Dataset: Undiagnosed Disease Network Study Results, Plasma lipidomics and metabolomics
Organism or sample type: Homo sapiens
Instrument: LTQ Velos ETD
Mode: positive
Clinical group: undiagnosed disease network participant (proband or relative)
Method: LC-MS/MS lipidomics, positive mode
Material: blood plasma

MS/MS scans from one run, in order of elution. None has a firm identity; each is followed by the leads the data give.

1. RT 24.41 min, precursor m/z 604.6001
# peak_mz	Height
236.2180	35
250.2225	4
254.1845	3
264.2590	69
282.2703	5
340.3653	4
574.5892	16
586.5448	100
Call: Ion formula C40H78NO2+; adduct and structure open. This scan alone may not settle the call. Much of the strong signal is not assigned to this ion.

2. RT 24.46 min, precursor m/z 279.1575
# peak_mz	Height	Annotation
109.1000	3
149.0230	100	C8H5O3+ (C8H18O lost)
Call: Likely formula C16H22O4 ([M+H]+, ion C16H23O4+). Likely class: Benzene and substituted derivatives. This scan alone may not settle the call.
Ranked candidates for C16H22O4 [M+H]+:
  Dibutyl phthalate, CCCCOC(=O)c1ccccc1C(=O)OCCCC (0.29)
  Diisobutyl phthalate, CC(C)COC(=O)c1ccccc1C(=O)OCC(C)C (0.06)
  Octyl hydrogen phthalate, CCCCCCCCOC(=O)c1ccccc1C(=O)O (0.05)
  none of these (0.60)

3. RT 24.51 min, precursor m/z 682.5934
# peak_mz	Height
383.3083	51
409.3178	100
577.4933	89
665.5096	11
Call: Ion formula probably C41H80NO6+. Much of the strong signal is not assigned to this ion.

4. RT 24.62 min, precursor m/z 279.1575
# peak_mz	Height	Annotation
149.0229	100	C8H5O3+ (C8H18O lost)
Call: Likely formula C16H22O4 ([M+H]+, ion C16H23O4+).
Ranked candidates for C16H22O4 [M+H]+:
  Dibutyl phthalate, CCCCOC(=O)c1ccccc1C(=O)OCCCC (0.27)
  Diisobutyl phthalate, CC(C)COC(=O)c1ccccc1C(=O)OCC(C)C (0.08)
  Octyl hydrogen phthalate, CCCCCCCCOC(=O)c1ccccc1C(=O)O (0.07)
  none of these (0.58)

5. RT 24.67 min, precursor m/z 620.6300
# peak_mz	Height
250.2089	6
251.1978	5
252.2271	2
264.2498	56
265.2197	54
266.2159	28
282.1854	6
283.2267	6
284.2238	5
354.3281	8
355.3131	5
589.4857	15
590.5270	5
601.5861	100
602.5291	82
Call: Ion formula C41H82NO2+; adduct and structure open. This scan alone may not settle the call. Much of the strong signal is not assigned to this ion.

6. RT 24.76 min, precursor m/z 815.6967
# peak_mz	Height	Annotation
183.9921	100	C7H5O4P+•
559.4429	2
645.4843	2
797.5690	18
799.6524	3
Call: Likely the lipid SM 42:1;O2 (C47H95N2O6P, [M+H]+). This scan alone may not settle the call.

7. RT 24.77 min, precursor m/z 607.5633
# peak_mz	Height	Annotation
95.0851	29	C7H11+
96.0884	1
97.1008	16	C7H13+
98.1042	1
109.1009	21	C8H13+
110.1042	1
111.1165	9	C8H15+
123.1166	14	C9H15+
124.1200	1
125.1322	2	C9H17+
137.1323	7	C10H17+
151.1480	3	C11H19+
165.1636	2	C12H21+
179.1792	1	C13H23+
193.1950	1	C14H25+
207.2105	1
249.2574	4	C18H33+
267.2679	15	C18H35O+
268.2716	2
268.2995	1
495.2638	1
607.5652	100	C39H75O4+ (precursor)
Call: Ion formula C39H75O4+; adduct and structure open. Likely class: Glycerolipids.

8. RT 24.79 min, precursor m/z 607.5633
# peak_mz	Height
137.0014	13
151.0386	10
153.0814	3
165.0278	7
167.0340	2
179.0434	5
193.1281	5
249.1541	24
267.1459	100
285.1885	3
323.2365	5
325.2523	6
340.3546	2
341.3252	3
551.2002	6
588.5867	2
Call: Ion formula C39H75O4+; adduct and structure open. This scan alone may not settle the call.
